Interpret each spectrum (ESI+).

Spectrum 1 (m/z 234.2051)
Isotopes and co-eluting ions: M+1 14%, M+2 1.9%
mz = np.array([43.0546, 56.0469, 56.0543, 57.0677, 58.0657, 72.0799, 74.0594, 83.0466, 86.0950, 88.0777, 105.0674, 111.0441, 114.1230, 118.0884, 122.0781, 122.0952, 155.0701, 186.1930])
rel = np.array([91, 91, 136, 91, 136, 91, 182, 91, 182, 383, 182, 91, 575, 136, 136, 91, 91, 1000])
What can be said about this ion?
Fragments with one fitting formula: 86.0950 C5H12N+, 74.0594 C3H8NO+, 72.0799 C4H10N+, 58.0657 C3H8N+, 43.0546 C3H7+. No confident formula. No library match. tR 1.9 min.

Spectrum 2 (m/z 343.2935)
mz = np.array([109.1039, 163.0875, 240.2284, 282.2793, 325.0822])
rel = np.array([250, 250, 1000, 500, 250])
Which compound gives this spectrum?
Ion formula probably C19H39N2O3+. Some main peaks are unassigned, so the spectrum may be mixed. tR 1.8 min.

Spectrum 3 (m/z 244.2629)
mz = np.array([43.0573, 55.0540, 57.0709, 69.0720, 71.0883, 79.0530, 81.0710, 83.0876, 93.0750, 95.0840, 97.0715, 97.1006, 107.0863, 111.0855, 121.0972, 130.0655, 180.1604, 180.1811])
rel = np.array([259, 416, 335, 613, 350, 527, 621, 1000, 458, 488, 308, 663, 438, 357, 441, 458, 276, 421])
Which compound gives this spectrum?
Fragments with one fitting formula: 57.0709 C4H9+. No confident formula. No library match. tR 1.8 min.

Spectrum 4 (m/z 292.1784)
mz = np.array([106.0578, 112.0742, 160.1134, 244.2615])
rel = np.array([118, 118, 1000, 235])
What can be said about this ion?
Ion formula C19H22N3+; adduct and structure open. This scan alone may not settle the call. Estimated probability 0.97. The spectrum may be mixed. tR 1.9 min.
Possible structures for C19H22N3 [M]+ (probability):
  CN(N=CC1=[N+](C)c2ccccc2C1(C)C)c1ccccc1: 0.30
  other: 0.70
Peak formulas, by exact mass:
  160.1134 = C11H14N+ loss of C8H8N2

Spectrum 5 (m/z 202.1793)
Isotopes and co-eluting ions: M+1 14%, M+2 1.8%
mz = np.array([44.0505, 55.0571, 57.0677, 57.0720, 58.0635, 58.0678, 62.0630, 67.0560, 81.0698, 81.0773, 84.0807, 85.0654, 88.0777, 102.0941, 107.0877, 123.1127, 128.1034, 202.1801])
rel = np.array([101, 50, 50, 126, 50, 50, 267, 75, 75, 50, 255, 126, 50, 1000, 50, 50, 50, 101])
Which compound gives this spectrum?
Ion formula C11H24NO2+; adduct and structure open. This scan alone may not settle the call. Some main peaks are unassigned, so the spectrum may be mixed. tR 1.8 min.

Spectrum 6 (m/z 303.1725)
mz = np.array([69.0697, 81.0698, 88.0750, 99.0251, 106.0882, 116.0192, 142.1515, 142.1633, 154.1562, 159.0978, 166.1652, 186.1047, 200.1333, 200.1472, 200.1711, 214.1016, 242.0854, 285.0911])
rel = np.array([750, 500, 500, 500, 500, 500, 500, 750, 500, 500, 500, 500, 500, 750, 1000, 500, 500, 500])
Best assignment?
Fragments with one fitting formula: 88.0750 C4H10NO+, 81.0698 C6H9+, 69.0697 C5H9+. No confident formula. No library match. The spectrum may be mixed. tR 1.8 min.

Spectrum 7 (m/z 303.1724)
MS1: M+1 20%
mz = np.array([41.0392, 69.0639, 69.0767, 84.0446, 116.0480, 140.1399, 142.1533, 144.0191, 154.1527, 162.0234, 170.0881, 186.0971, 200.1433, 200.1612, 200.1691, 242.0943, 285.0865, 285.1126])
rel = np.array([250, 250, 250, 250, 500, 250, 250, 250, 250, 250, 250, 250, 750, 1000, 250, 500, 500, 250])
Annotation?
Fragments with one fitting formula: 84.0446 C4H6NO+, 41.0392 C3H5+. No confident formula. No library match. tR 1.8 min.

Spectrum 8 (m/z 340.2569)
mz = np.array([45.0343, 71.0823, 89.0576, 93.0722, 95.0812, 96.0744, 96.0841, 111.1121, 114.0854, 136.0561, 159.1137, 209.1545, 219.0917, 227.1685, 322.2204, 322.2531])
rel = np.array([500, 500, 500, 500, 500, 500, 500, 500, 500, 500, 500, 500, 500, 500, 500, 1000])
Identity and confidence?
Ion formula probably C18H34N3O3+. This scan alone may not settle the call. The spectrum may be mixed. tR 1.8 min.

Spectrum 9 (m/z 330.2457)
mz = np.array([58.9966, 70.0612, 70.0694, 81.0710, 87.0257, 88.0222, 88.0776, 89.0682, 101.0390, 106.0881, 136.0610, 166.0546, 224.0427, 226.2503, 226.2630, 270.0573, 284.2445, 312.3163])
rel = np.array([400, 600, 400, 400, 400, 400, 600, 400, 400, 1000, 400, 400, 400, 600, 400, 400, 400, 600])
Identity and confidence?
Fragments with one fitting formula: 101.0390 C8H5+, 81.0710 C6H9+. No confident formula. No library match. tR 1.8 min.

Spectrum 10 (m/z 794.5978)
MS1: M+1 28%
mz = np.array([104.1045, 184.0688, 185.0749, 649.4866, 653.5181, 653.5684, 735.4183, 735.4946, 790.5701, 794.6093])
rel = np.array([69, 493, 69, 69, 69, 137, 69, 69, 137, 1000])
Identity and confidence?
Ion formula probably C46H85NO7P+. tR 1.9 min.

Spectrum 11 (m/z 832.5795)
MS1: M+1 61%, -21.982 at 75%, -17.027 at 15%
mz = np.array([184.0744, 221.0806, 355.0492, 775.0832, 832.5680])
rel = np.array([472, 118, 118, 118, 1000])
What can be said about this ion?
C48H83NO8P+; most likely C48H82NO8P as [M+H]+. No structure assigned. Estimated probability 0.81. tR 1.8 min.
Peak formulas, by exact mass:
  221.0806 = C12H13O4+

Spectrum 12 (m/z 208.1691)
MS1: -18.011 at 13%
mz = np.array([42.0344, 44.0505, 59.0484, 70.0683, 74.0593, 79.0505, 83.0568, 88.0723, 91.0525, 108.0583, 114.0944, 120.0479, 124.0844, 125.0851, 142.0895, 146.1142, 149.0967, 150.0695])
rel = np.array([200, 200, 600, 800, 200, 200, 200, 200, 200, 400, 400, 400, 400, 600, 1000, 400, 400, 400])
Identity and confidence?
Ion formula C13H22NO+; adduct and structure open. Another ion of the same compound would help confirm this. Some main peaks are unassigned, so the spectrum may be mixed. tR 1.7 min.

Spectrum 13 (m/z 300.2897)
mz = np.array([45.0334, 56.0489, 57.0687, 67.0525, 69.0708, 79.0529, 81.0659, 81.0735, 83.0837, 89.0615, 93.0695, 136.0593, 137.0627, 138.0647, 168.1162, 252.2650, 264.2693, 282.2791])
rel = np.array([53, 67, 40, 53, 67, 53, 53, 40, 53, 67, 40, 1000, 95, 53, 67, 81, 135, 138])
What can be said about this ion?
Ion formula C18H38NO2+; adduct and structure open. This scan alone may not settle the call. Some main peaks are unassigned, so the spectrum may be mixed. The spectrum may be mixed. tR 1.8 min.

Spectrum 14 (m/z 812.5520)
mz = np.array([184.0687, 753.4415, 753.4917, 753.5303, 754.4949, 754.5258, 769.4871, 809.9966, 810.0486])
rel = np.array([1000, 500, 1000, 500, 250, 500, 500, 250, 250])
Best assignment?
Ion formula C46H80NNaO7P+; adduct and structure open. Another ion of the same compound would help confirm this. The spectrum may be mixed. tR 1.8 min.

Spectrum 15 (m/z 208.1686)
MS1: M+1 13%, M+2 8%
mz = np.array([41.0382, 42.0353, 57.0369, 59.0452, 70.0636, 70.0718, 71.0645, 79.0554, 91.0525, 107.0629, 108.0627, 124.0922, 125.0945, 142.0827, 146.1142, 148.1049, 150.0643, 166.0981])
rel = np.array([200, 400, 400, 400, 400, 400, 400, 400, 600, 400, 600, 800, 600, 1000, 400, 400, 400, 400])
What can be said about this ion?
Ion formula C13H22NO+; adduct and structure open. Another ion of the same compound would help confirm this. Some main peaks are unassigned, so the spectrum may be mixed. tR 1.8 min.

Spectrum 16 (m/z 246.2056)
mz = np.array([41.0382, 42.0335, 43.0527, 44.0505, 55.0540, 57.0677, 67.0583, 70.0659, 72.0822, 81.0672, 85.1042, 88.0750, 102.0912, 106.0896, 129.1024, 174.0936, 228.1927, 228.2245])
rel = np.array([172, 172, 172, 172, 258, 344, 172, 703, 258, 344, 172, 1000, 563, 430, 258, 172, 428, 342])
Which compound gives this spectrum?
Ion formula probably C13H28NO3+. Estimated probability 0.78. The spectrum may be mixed. tR 1.8 min.
Peak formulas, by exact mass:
  41.0382 = C3H5+
  42.0335 = C2H4N+
  43.0527 = C3H7+
  44.0505 = C2H6N+
  55.0540 = C4H7+ loss of C9H21NO3
  70.0659 = C4H8N+ loss of C9H20O3
  72.0822 = C4H10N+ loss of C9H18O3
  88.0750 = C4H10NO+ loss of C9H18O2
  102.0912 = C5H12NO+ loss of C8H16O2

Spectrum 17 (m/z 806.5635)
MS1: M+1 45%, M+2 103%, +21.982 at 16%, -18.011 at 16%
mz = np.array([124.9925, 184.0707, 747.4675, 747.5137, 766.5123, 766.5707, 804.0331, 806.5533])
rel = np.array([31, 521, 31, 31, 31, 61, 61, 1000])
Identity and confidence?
Ion formula probably C46H81NO8P+. tR 1.9 min.

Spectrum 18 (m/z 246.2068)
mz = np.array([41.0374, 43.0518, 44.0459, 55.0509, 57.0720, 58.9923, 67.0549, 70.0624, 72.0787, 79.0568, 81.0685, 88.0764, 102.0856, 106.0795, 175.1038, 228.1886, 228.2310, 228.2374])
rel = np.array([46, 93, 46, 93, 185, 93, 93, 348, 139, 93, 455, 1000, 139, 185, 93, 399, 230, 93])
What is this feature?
Ion formula probably C13H28NO3+. This scan alone may not settle the call. The spectrum may be mixed. tR 1.8 min.

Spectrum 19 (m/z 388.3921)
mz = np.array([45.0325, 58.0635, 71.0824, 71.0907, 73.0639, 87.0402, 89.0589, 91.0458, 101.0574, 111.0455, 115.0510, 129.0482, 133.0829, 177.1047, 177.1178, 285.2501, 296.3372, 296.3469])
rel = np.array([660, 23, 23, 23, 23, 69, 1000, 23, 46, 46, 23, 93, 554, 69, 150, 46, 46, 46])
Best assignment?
Ion formula probably C27H50N+. Some main peaks are unassigned, so the spectrum may be mixed. The spectrum may be mixed. tR 1.8 min.

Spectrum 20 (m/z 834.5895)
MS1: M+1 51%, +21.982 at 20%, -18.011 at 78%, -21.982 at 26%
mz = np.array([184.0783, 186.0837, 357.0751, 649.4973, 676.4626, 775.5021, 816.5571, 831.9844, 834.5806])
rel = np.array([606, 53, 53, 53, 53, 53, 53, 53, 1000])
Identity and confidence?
Ion formula probably C48H83NO8P+. The selected precursor is its M+2 isotope peak. tR 1.8 min.

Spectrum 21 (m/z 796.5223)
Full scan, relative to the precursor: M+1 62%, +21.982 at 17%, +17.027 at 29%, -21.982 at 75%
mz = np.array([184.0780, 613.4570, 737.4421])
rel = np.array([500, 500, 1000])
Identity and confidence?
Ion formula probably C45H76NNaO7P+. Another ion of the same compound would help confirm this. tR 1.7 min.

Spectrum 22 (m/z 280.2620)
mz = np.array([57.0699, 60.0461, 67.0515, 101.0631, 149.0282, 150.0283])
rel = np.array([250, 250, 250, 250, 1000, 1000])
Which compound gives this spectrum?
Ion formula probably C16H35NNaO+. Another ion of the same compound would help confirm this. Some main peaks are unassigned, so the spectrum may be mixed. tR 1.8 min.

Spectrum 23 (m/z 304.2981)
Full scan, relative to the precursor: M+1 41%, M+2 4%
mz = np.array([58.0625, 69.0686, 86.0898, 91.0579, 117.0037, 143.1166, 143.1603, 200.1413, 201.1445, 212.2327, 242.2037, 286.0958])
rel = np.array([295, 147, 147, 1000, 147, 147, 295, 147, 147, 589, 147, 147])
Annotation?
Ion formula C21H38N+; adduct and structure open. This scan alone may not settle the call. Some main peaks are unassigned, so the spectrum may be mixed. tR 1.9 min.

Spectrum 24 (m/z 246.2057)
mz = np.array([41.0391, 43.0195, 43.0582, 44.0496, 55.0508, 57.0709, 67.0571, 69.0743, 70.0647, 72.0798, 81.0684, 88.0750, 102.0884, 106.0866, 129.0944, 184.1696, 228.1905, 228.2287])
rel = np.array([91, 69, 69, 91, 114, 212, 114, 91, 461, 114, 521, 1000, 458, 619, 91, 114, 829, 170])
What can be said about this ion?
Fragments with one fitting formula: 106.0866 C4H12NO2+, 88.0750 C4H10NO+, 72.0798 C4H10N+, 70.0647 C4H8N+, 57.0709 C4H9+, 44.0496 C2H6N+, 41.0391 C3H5+. No confident formula. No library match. tR 1.8 min.

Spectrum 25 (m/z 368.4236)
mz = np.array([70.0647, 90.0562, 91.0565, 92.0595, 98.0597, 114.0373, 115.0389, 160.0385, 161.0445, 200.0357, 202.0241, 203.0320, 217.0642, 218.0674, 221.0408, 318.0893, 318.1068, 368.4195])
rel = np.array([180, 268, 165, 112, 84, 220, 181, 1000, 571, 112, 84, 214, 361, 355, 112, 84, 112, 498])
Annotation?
Fragments with one fitting formula: 115.0389 C5H7O3+, 90.0562 C3H8NO2+, 70.0647 C4H8N+. No confident formula. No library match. The spectrum may be mixed. tR 1.8 min.

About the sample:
Species: Homo sapiens
Acquired on: ABI Sciex 6600 TripleTOF
Study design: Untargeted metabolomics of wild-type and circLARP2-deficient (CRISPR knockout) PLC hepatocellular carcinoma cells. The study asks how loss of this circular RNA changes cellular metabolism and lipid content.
Genotype: circLARP2 knockout
Material: Cultured cells
Strain: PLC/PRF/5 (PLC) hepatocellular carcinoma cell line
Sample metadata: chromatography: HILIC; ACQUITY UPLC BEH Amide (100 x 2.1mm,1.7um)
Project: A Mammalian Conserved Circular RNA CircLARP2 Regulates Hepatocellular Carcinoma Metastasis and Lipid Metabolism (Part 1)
